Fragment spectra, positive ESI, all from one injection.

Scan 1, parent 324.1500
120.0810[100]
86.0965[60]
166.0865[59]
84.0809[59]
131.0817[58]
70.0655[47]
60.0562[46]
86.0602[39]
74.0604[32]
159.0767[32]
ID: Small ions: 120.0810 C8H10N+, 86.0965 C5H12N+, 86.0602 C4H8NO+, 84.0809 C5H10N+, 74.0604 C3H8NO+, 70.0655 C4H8N+. Commonly read as 120.0810 (phenylalanine immonium), 86.0965 (leucine or isoleucine immonium), 84.0809 (lysine or pipecolate immonium), though other structures fit. Observed at 85 s.

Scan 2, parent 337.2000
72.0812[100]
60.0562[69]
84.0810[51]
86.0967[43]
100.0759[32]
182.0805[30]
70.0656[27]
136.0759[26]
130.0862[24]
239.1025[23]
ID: Small ions: 86.0967 C5H12N+, 84.0810 C5H10N+, 72.0812 C4H10N+, 70.0656 C4H8N+. Commonly read as 86.0967 (leucine or isoleucine immonium), 84.0810 (lysine or pipecolate immonium), 70.0656 (proline immonium), though other structures fit. Observed at 86 s.

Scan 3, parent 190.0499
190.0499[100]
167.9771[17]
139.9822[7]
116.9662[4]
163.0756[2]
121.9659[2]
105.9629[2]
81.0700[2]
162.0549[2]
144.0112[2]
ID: Tentative composition C10H8NO3+. Observed at 87 s.

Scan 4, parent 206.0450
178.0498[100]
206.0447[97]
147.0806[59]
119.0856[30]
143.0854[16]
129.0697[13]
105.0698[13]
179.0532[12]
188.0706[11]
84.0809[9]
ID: Precursor loses CO to 178.0498. Likely xanthurenic acid, O=C(O)c1cc(O)c2cccc(O)c2n1 (C10H7NO4, [M+H]+). Observed at 88 s.

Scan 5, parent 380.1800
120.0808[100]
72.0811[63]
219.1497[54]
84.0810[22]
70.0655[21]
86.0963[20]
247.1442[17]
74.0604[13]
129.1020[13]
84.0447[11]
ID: Fragment formulas: 219.1497 C13H19N2O+, 120.0808 C8H10N+, 84.0810 C5H10N+, 72.0811 C4H10N+. Tentatively Val-Phe-Asp, CC(C)C(N)C(=O)NC(Cc1ccccc1)C(=O)NC(CC(=O)O)C(=O)O or a related isomer (C18H25N3O6, [M+H]+). Class: Polypeptides. Estimated probability 0.62. Observed at 88 s.
Ranked candidates for C18H25N3O6 [M+H]+: Val-Phe-Asp, CC(C)C(N)C(=O)NC(Cc1ccccc1)C(=O)NC(CC(=O)O)C(=O)O (62%); not listed (38%)

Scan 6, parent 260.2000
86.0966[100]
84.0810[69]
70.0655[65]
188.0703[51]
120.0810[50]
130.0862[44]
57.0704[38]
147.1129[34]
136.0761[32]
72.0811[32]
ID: Small ions: 136.0761 C8H10NO+, 120.0810 C8H10N+, 86.0966 C5H12N+, 84.0810 C5H10N+, 72.0811 C4H10N+, 70.0655 C4H8N+, 57.0704 C4H9+. Commonly read as 136.0761 (tyrosine immonium), 120.0810 (phenylalanine immonium), 86.0966 (leucine or isoleucine immonium), though other structures fit. Tentative formulas, best first: C17H26NO+ (score 0.46, explains 55%). Observed at 88 s.

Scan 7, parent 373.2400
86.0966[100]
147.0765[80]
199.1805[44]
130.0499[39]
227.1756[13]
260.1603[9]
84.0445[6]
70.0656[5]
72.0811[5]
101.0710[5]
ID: Small ions: 147.0765 C5H11N2O3+, 130.0499 C5H8NO3+, 86.0966 C5H12N+, 84.0445 C4H6NO+, 70.0656 C4H8N+. Commonly read as 86.0966 (leucine or isoleucine immonium), though other structures fit. Observed at 89 s.

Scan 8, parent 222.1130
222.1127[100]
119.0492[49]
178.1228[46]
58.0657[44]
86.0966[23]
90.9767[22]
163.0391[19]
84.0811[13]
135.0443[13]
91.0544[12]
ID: Precursor loses CO2 to 178.1228, C3H9N to 163.0391. Peaks explained: 178.1228 C11H16NO+, 119.0492 C8H7O+, 86.0966 C5H12N+, 58.0657 C3H8N+. Tentative composition C12H16NO3+. Estimated probability 0.90. Observed at 90 s.

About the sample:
Species: Mus musculus
Acquired on: Q Exactive
Preparation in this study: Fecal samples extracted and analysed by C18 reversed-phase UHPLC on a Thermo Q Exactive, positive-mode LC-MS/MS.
This injection: time: day 4 of sleep disruption; strain: C57BL/6N; method: C18 RP UHPLC, Q Exactive, positive mode; latitude and longitude as deposited: 42.06 N, 87.67 W; treatment: sleep disruption; medium: regular chow diet; material: feces
Study: ONR MouseStudy
